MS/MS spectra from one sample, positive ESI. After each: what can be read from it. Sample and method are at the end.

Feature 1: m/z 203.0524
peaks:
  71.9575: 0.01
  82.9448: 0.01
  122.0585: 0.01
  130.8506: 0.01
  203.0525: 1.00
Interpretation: Ion formula C6H12NaO6+; adduct and structure open. This ion alone may not settle the call. RT 1.5 min.

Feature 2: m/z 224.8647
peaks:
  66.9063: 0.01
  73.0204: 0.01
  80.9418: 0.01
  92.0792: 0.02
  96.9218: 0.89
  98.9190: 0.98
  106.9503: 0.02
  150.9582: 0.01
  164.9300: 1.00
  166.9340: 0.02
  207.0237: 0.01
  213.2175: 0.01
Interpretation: Reads as inorganic or metal-containing ion. Estimated probability 0.80. RT 1.5 min.

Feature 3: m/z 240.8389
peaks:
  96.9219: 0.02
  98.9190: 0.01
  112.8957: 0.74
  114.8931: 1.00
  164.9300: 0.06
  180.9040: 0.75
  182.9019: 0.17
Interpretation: Reads as inorganic or metal-containing ion. Estimated probability 0.80. RT 1.5 min.

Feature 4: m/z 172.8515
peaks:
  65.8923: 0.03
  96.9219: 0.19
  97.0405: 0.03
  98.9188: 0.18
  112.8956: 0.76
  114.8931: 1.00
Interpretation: Reads as inorganic or metal-containing ion. Estimated probability 0.80. RT 1.5 min.

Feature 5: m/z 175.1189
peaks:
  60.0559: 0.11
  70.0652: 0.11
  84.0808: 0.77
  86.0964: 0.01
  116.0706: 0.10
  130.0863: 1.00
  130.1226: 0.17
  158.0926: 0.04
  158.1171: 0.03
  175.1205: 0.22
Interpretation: Ion formula C6H15N4O2+; adduct and structure open. RT 1.5 min.

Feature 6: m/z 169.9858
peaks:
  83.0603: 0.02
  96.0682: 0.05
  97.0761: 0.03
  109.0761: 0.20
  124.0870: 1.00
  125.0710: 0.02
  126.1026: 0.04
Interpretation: Formula: undetermined. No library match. RT 1.5 min.

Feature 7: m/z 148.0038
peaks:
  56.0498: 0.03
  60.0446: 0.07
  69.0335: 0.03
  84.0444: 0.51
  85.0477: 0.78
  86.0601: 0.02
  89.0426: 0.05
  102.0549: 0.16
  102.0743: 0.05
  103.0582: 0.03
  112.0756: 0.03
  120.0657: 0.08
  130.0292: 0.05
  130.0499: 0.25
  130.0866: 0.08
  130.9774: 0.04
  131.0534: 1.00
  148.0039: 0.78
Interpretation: Ion formula C2H7NNaO3S+; adduct and structure open. Much of the strong signal is not assigned to this ion. RT 1.5 min.

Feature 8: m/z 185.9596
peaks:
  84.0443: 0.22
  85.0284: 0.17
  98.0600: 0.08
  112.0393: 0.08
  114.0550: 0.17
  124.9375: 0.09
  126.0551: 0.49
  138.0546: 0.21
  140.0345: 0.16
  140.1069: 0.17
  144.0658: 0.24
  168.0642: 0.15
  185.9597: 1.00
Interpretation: Ion formula probably C2H6KNNaO3S+. This ion alone may not settle the call. RT 1.5 min.

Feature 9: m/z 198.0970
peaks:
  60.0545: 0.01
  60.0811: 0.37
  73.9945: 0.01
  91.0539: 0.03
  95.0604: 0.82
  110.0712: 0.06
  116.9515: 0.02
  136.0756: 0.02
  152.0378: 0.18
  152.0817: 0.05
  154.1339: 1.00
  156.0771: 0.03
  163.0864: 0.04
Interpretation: Ion formula probably C6H16NO6+. This ion alone may not settle the call. Much of the strong signal is not assigned to this ion. RT 1.5 min.

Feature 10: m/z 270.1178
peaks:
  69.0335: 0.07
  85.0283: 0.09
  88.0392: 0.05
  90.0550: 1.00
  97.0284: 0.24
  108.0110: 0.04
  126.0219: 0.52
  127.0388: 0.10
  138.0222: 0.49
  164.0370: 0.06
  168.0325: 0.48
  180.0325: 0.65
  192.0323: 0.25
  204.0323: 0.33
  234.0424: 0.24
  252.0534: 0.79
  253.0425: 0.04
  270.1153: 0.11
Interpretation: Neutral losses: C6H12O6 to 90.0550. Fragments with one fitting formula: 97.0284 C5H5O2+, 90.0550 C3H8NO2+, 69.0335 C4H5O+. Formula: undetermined. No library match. RT 1.6 min.

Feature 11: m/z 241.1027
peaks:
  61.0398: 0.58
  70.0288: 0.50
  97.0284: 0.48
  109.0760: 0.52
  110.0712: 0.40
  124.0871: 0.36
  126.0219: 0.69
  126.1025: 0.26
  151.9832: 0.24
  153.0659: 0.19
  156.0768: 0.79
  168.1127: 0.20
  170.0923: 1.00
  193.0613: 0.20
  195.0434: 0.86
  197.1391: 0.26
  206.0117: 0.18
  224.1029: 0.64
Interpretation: Ion formula probably C7H17N2O7+. This ion alone may not settle the call. RT 1.6 min.

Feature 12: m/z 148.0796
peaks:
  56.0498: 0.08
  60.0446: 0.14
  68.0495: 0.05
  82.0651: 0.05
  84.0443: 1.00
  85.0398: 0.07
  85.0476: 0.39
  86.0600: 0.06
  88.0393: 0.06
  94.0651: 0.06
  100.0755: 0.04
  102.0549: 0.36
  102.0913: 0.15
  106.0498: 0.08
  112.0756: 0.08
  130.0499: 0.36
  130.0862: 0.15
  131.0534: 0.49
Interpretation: [M+H]+ of C5H10N2O3, probably Glutamine, NC(=O)CCC(N)C(=O)O. Class: Carboxylic acids and derivatives. The selected precursor is its M+1 isotope peak. Estimated probability 0.85. RT 1.6 min.

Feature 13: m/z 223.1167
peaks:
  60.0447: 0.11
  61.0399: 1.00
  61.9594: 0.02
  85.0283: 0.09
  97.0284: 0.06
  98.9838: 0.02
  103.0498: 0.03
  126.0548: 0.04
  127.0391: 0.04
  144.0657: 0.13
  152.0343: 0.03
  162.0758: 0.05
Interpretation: Reads as siloxane background ion. A better scan would help confirm this. Estimated probability 0.93. RT 1.6 min.

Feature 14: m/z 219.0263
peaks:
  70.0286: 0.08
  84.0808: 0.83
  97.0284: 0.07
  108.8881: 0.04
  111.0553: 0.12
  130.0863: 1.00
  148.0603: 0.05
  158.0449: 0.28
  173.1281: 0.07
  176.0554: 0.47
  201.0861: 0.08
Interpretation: Fragments with one fitting formula: 111.0553 C5H7N2O+, 97.0284 C5H5O2+, 70.0286 C3H4NO+. Formula: undetermined. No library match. RT 1.6 min.

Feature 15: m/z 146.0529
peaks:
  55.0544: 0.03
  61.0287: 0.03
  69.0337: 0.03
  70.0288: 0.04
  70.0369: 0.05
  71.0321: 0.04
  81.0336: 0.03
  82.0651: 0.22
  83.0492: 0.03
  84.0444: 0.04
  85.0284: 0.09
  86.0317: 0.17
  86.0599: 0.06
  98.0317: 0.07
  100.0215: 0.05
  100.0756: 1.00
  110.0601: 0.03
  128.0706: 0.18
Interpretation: Ion formula probably C6H9O4+. The selected precursor is its M+1 isotope peak. RT 1.6 min.

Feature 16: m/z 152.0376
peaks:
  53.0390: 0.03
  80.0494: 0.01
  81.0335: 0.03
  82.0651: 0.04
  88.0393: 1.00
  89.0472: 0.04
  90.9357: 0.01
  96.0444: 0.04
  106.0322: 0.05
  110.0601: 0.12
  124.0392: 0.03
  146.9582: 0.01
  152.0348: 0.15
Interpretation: [M+H]+ of C4H9NO3S, probably S-Methyl-cysteine sulfoxide, C[S+]([O-])CC(N)C(=O)O. Class: Carboxylic acids and derivatives. Estimated probability 0.78. RT 1.6 min.
Assigned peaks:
- 88.0393 C3H6NO2+
- 106.0322 C3H8NOS+
Ranked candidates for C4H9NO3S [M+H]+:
- S-Methyl-cysteine sulfoxide, C[S+]([O-])CC(N)C(=O)O: 78%
- something else: 22%

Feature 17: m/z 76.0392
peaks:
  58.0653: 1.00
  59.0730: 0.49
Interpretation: Ion formula C2H6NO2+; adduct and structure open. Much of the strong signal is not assigned to this ion. RT 1.6 min.

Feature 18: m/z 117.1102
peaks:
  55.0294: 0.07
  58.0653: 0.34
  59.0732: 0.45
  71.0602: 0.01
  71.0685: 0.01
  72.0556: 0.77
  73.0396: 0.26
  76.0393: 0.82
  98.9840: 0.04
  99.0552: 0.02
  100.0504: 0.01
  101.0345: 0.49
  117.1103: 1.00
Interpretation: Ion formula probably C6H14NO+. The selected precursor is its M+1 isotope peak. RT 1.6 min.

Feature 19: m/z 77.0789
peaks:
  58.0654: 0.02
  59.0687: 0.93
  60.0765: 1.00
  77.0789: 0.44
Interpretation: Ion formula C3H10NO+; adduct and structure open. The selected precursor is its M+1 isotope peak. RT 1.7 min.

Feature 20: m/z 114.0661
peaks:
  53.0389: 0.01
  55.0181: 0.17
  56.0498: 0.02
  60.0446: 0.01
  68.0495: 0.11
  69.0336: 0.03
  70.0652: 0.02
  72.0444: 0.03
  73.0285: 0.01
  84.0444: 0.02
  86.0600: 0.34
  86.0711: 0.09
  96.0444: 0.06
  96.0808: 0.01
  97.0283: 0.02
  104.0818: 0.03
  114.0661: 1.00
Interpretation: C4H8N3O+; most likely C4H7N3O as [M+H]+. No structure assigned. RT 1.7 min.

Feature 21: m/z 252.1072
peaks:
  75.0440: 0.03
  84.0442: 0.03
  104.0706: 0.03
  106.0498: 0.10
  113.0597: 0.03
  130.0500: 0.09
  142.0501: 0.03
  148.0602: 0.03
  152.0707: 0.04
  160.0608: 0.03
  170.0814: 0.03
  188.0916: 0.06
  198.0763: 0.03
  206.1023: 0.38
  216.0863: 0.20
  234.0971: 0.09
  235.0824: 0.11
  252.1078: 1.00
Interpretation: [M+H]+ of C9H17NO7; best candidate, uncertain: O=C(O)CCC(NCC(O)C(O)CO)C(=O)O. Class: Carboxylic acids and derivatives. Estimated probability 0.58. RT 1.7 min.
Assigned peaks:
- 75.0440 C3H7O2+
- 84.0442 C4H6NO+
- 104.0706 C4H10NO2+
- 106.0498 C3H8NO3+
- 113.0597 C6H9O2+
- 130.0500 C5H8NO3+
- 142.0501 C6H8NO3+
- 148.0602 C5H10NO4+
- 152.0707 C8H10NO2+
- 160.0608 C6H10NO4+
- 170.0814 C8H12NO3+
- 188.0916 C8H14NO4+
- 198.0763 C9H12NO4+
- 206.1023 C8H16NO5+
- 216.0863 C9H14NO5+
- 234.0971 C9H16NO6+
- 252.1078 precursor
Ranked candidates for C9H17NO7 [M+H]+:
- O=C(O)CCC(NCC(O)C(O)CO)C(=O)O: 58%
- something else: 42%

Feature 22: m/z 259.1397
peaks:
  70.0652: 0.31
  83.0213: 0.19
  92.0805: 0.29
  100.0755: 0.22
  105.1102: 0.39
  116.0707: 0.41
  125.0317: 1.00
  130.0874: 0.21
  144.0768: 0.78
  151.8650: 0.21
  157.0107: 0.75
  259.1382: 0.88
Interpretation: Ion formula C10H19N4O4+; adduct and structure open. A better scan would help confirm this. RT 1.7 min.

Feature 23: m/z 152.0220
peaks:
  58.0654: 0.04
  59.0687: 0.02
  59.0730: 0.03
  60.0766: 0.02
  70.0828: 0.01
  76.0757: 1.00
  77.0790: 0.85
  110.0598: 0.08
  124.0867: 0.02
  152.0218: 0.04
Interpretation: Ion formula C4H7KN3O+; adduct and structure open. This ion alone may not settle the call. Much of the strong signal is not assigned to this ion. RT 1.7 min.

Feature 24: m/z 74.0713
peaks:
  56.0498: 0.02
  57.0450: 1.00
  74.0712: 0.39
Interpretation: C2H8N3+; most likely C2H7N3 as [M+H]+. No structure assigned. Class: Organonitrogen compounds. Estimated probability 0.99. RT 1.7 min.
Assigned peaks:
- 57.0450 C2H5N2+
- 74.0712 precursor

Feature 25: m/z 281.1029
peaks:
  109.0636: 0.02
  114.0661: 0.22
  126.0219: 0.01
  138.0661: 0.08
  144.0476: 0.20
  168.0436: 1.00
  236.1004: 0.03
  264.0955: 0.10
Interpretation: Fragments with one fitting formula: 114.0661 C4H8N3O+. Formula: undetermined. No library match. RT 1.7 min.

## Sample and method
Organism or sample type: Homo sapiens
Method: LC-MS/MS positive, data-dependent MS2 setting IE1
Material: urine
Treatment: nonsmokers
Title: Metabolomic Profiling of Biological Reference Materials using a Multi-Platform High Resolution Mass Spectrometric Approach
